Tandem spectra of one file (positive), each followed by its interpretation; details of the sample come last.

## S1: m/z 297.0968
79.911 6 | 84.960 6 | 107.049 100 = C7H7O+ | 133.065 95 = C9H9O+
152.153 5 | 158.928 8 | 175.076 10 = C11H11O2+ | 204.932 8
232.929 55 | 250.939 25
ID: Best ion formula, uncertain: C14H17O7+. Another ion of the same compound would help confirm this. tR 2.6 min.

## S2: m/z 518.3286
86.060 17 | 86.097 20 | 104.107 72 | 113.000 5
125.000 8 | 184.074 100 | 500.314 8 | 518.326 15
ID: Low-mass fragments fit 104.107 C5H14NO+, 86.097 C5H12N+, 86.060 C4H8NO+. Commonly read as 104.107 (choline), though other structures fit. tR 4.9 min.

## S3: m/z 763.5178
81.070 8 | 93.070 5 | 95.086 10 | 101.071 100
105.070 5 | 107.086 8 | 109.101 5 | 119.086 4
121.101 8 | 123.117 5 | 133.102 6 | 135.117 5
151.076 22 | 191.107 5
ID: Low-mass fragments fit 135.117 C10H15+, 133.102 C10H13+, 121.101 C9H13+, 109.101 C8H13+, 107.086 C8H11+, 101.071 C4H9N2O+, 95.086 C7H11+, 93.070 C7H9+, 81.070 C6H9+. tR 7.6 min.

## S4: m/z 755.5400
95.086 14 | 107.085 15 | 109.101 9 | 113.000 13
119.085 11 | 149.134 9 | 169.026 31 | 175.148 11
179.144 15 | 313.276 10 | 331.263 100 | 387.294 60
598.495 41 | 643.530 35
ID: Low-mass fragments fit 119.085 C9H11+, 109.101 C8H13+, 107.085 C8H11+, 95.086 C7H11+. tR 7.6 min.

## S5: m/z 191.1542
139.982 3 | 148.112 83 = C10H14N+ | 167.977 4 | 174.128 11 = C12H16N+
191.153 100 = precursor
ID: Best ion formula, uncertain: C12H19N2+. tR 8.7 min.

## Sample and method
Organism or sample type: Cucumis melo (melon)
Acquired on: Q Exactive
Time: 5 days
Treatment: Bacillus subtilis triple mutant alone
Material: leaves
Study: bacterized leaves
